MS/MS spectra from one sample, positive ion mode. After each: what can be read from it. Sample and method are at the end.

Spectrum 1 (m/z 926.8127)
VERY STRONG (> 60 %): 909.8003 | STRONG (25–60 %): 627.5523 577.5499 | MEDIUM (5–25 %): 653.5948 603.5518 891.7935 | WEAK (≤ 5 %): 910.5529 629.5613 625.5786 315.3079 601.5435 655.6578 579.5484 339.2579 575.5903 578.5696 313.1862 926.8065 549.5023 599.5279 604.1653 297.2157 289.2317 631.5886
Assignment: Ion formula C59H108NO6+; adduct and structure open. A better scan would help confirm this. RT = 68.2 min

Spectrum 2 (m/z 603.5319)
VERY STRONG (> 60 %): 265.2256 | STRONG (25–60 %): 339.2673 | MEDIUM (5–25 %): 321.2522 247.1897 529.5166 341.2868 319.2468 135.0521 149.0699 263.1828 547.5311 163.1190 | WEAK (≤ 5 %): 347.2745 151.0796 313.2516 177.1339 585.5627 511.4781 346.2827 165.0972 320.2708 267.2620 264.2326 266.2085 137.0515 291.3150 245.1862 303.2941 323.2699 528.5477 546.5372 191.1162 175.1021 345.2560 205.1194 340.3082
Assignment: Ion formula probably C39H71O4+. RT = 68.1 min

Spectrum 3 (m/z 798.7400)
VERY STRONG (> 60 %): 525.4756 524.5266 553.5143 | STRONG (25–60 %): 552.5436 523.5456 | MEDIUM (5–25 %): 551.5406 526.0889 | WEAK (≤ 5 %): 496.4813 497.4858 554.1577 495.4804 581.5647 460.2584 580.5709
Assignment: Ion formula probably C49H98NO6+. The selected precursor is its M+2 isotope peak. (p = 0.53). RT = 68.0 min

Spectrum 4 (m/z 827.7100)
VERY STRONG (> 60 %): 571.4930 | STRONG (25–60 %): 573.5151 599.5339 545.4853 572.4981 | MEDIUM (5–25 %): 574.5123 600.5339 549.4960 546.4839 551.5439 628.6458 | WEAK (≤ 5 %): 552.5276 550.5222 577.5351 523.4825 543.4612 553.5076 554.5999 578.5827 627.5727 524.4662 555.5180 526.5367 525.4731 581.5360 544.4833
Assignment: Ion C51H96NaO6+, likely [M+Na]+ of C51H96O6; structure open. A better scan would help confirm this. (p = 0.79). RT = 67.9 min

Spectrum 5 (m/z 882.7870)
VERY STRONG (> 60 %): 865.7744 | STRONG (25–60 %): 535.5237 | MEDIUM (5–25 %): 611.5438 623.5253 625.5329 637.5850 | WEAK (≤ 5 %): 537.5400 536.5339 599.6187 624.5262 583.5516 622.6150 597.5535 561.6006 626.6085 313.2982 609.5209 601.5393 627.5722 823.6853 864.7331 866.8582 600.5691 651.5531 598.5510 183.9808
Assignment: Ion formula probably C57H104NO5+. A better scan would help confirm this. Much of the strong signal is not assigned to this ion. RT = 68.1 min

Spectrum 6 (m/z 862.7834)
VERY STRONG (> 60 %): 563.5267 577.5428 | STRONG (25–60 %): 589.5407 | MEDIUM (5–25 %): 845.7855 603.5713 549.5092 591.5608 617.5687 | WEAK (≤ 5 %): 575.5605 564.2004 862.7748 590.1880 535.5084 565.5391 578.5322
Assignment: Ion formula probably C54H104NO6+. (p = 0.75). RT = 68.2 min

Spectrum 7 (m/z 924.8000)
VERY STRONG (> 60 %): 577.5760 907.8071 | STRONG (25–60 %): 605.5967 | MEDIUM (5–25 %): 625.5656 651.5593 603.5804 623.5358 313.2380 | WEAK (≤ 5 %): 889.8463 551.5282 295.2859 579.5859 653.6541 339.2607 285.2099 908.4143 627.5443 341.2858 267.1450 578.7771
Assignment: Ion formula C59H106NO6+; adduct and structure open. A better scan would help confirm this. (p = 0.91). RT = 68.0 min

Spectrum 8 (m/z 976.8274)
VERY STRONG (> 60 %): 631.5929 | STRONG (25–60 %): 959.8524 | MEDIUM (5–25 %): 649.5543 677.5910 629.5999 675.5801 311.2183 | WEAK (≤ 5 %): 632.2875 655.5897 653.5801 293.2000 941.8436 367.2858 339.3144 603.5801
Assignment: Ion formula C63H110NO6+; adduct and structure open. A better scan would help confirm this. RT = 68.1 min

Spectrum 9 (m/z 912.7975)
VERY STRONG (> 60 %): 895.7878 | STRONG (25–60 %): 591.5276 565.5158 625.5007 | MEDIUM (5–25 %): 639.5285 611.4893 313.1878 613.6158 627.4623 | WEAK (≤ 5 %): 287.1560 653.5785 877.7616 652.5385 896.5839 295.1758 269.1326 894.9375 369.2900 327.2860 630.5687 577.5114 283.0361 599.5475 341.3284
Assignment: Ion formula C58H106NO6+; adduct and structure open. RT = 68.2 min

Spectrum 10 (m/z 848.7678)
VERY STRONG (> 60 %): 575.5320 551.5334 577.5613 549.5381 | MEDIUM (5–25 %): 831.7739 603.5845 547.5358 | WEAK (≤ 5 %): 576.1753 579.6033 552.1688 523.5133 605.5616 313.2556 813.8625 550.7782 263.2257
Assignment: Ion formula probably C53H102NO6+. RT = 68.3 min

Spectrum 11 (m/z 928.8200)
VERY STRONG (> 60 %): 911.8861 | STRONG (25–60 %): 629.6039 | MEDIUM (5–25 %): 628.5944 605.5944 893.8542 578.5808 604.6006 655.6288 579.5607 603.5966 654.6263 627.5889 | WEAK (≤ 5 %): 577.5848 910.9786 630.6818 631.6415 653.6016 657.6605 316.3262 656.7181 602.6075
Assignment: Ion formula probably C59H108NO6+. The selected precursor is its M+2 isotope peak. RT = 68.1 min

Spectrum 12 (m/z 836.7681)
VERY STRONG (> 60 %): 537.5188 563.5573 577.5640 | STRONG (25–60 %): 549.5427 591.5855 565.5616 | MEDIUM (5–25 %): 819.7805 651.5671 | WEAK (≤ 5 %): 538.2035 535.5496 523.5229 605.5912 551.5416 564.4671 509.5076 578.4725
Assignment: Ion formula probably C52H102NO6+. A better scan would help confirm this. RT = 68.0 min

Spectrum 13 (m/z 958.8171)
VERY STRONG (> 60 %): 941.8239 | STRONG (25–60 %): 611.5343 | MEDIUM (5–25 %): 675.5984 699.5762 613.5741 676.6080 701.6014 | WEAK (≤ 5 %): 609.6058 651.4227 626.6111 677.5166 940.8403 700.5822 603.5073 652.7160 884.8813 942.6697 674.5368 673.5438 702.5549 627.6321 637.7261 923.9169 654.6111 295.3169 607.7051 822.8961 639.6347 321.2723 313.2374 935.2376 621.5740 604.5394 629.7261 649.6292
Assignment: Ion formula probably C56H113NO8P+. RT = 68.0 min

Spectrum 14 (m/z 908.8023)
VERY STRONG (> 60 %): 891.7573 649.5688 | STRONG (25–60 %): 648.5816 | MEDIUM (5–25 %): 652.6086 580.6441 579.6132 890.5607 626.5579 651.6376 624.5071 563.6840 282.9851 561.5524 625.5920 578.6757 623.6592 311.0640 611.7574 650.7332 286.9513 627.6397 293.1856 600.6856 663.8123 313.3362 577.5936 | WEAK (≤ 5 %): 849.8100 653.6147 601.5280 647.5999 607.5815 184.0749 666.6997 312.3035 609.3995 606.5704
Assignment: Ion formula probably C59H106NO5+. A better scan would help confirm this. RT = 68.3 min

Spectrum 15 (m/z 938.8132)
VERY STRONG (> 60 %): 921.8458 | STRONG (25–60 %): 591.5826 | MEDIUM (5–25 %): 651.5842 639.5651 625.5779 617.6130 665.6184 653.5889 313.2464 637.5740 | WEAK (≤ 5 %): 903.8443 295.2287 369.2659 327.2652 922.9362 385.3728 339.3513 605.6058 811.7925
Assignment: Ion formula C60H108NO6+; adduct and structure open. A better scan would help confirm this. RT = 68.1 min

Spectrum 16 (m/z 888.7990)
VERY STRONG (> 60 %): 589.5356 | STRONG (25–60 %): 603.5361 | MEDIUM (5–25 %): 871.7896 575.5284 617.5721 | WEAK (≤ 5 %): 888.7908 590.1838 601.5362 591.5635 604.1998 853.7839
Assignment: Ion formula probably C56H106NO6+. RT = 68.0 min

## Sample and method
Sample origin: Homo sapiens
Acquired on: LTQ Orbitrap Velos
Preparation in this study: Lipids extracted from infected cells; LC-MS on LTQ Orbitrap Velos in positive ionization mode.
Run details: strain: 2B4; treatment: icSARS-CoV infection; method: lipidomics, positive ionization, LTQ Orbitrap Velos; dose: MOI 5; time: 60 h post-infection; material: cells
Project: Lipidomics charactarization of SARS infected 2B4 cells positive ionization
Tags: proteomics
